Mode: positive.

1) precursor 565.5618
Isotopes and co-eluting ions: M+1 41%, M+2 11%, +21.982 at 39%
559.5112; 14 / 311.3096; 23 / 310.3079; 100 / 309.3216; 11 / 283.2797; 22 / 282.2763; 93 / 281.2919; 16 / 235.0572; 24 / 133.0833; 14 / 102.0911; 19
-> Tentatively N-[2-(hexadecanoylamino)ethyl]octadecanamide, CCCCCCCCCCCCCCCCCC(=O)NCCNC(=O)CCCCCCCCCCCCCCC or a related isomer (C36H72N2O2, [M+H]+). Likely class: Fatty Acyls. (p = 0.63). Elutes at 1.6 min. Collision energy 43.
Structure candidates for C36H72N2O2 [M+H]+, most likely first: N-[2-(hexadecanoylamino)ethyl]octadecanamide, CCCCCCCCCCCCCCCCCC(=O)NCCNC(=O)CCCCCCCCCCCCCCC, p=0.63; other, p=0.37

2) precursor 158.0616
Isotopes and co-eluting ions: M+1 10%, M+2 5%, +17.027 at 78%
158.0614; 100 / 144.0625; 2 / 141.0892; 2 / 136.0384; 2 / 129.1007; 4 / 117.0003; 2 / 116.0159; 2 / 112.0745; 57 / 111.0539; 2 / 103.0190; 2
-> Ranked ion formulas (unconfirmed): C7H12NOS+ (28% of fragment height). Elutes at 1.8 min. Collision energy 10.

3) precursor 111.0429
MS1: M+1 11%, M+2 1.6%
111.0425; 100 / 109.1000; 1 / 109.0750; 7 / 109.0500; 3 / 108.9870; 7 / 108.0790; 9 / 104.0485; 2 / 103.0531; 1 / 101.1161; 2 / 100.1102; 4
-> No confident match or formula. Elutes at 1.7 min. Collision energy 6.

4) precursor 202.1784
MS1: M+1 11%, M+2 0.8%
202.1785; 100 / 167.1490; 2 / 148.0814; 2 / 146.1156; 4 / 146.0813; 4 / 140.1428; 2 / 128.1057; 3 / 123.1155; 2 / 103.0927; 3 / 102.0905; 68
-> [M+H]+ of C11H23NO2; best candidate, uncertain: 4-Hydroxy-1-(2-hydroxyethyl)-2,2,6,6-tetramethylpiperidine, CC1(C)CC(O)CC(C)(C)N1CCO. Likely class: Piperidines. This scan alone may not settle the call. (p = 0.57). Elutes at 1.9 min. Collision energy 14.
Structure candidates for C11H23NO2 [M+H]+, most likely first: 4-Hydroxy-1-(2-hydroxyethyl)-2,2,6,6-tetramethylpiperidine, CC1(C)CC(O)CC(C)(C)N1CCO, p=0.57; 1-(2-hydroxyethyl)-2,2,5,6-tetramethylpiperidin-4-ol, CC1C(O)CC(C)(C)N(CCO)C1C, p=0.04; 1-hydroxy-2,2,6-trimethyl-6-propylpiperidin-4-ol, CCCC1(C)CC(O)CC(C)(C)N1O, p=0.03; other, p=0.36

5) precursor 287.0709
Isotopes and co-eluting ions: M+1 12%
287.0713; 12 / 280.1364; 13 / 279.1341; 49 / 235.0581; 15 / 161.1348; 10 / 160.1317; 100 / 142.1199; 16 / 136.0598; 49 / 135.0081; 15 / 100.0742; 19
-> Unknown. Elutes at 1.8 min. Collision energy 20.5.

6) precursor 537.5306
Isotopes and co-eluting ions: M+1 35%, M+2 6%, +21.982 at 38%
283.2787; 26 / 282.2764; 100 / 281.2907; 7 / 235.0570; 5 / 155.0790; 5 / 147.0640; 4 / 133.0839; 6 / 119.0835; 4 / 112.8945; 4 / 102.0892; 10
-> The ion is C34H69N2O2+. This scan alone may not settle the call. (p = 0.98). Elutes at 1.7 min. Collision energy 41.

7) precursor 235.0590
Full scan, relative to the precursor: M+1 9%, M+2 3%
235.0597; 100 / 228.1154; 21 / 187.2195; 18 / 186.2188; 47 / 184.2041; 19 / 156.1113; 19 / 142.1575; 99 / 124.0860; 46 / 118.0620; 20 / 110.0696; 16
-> By mass alone: 110.0696 C5H8N3+. Often a marker: 110.0696 (histidine immonium); isomers are possible. Elutes at 1.9 min. Collision energy 16.

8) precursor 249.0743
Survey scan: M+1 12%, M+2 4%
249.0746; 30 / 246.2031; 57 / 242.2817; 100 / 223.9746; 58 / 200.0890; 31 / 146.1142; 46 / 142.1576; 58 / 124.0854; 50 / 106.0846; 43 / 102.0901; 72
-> By mass alone: 124.0854 C6H10N3+, 106.0846 C4H12NO2+. Elutes at 1.7 min. Collision energy 17.

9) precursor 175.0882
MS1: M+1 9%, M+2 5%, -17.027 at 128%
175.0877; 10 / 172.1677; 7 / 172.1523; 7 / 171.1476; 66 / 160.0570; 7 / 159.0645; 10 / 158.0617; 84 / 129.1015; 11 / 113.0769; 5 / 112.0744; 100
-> Losses from the precursor: NH3 to 158.0617. By mass alone: 129.1015 C6H13N2O+. Elutes at 1.8 min. Collision energy 12.

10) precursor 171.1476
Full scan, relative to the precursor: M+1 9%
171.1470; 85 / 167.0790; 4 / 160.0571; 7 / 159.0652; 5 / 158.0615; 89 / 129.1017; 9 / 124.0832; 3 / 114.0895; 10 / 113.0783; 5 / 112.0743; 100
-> Losses from the precursor: C3H9N to 112.0743. By mass alone: 129.1017 C6H13N2O+. Elutes at 1.7 min. Collision energy 11.

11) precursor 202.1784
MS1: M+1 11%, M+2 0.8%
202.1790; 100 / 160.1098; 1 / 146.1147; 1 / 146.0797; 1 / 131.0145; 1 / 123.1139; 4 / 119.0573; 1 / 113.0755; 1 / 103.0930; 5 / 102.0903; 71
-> [M+H]+ of C11H23NO2; best candidate, uncertain: 4-Hydroxy-1-(2-hydroxyethyl)-2,2,6,6-tetramethylpiperidine, CC1(C)CC(O)CC(C)(C)N1CCO. Likely class: Piperidines. This scan alone may not settle the call. (p = 0.57). Elutes at 1.8 min. Collision energy 14.
Structure candidates for C11H23NO2 [M+H]+, most likely first: 4-Hydroxy-1-(2-hydroxyethyl)-2,2,6,6-tetramethylpiperidine, CC1(C)CC(O)CC(C)(C)N1CCO, p=0.57; 1-(2-hydroxyethyl)-2,2,5,6-tetramethylpiperidin-4-ol, CC1C(O)CC(C)(C)N(CCO)C1C, p=0.04; 1-hydroxy-2,2,6-trimethyl-6-propylpiperidin-4-ol, CCCC1(C)CC(O)CC(C)(C)N1O, p=0.03; other, p=0.36

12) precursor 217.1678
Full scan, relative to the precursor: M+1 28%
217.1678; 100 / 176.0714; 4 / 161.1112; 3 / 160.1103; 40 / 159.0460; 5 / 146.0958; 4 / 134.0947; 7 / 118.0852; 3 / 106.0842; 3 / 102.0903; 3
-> By mass alone: 160.1103 C11H14N+, 146.0958 C10H12N+, 134.0947 C9H12N+. Ranked ion formulas (unconfirmed): C14H21N2+ (32% of fragment height). Elutes at 1.9 min. Collision energy 15.

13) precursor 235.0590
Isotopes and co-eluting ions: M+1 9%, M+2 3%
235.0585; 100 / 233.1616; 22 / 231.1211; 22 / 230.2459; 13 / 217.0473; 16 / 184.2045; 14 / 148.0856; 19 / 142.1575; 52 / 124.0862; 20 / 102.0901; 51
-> Losses from the precursor: H2O to 217.0473. Elutes at 1.8 min. Collision energy 16.

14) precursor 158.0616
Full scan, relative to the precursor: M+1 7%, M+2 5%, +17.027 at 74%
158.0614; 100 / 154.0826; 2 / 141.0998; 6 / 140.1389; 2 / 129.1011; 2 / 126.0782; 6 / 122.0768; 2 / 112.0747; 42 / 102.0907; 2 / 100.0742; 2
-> Ranked ion formulas (unconfirmed): C7H12NOS+ (29% of fragment height). Elutes at 1.9 min. Collision energy 10.

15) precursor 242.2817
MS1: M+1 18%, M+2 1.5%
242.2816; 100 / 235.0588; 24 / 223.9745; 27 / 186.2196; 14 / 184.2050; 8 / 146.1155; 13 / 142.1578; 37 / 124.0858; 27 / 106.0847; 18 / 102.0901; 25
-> Losses from the precursor: C4H8 to 186.2196. Ion formula probably C16H36N+. This scan alone may not settle the call. Elutes at 1.7 min. Collision energy 17.

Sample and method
Source: Homo sapiens
Mass spectrometer: Agilent 6550 QTOF
Method: HILIC positive mode
Material: follicular fluid
Clinical group: unexplained infertility
Sample metadata: fertility status: UI; sample source: Follicular fluid
Title: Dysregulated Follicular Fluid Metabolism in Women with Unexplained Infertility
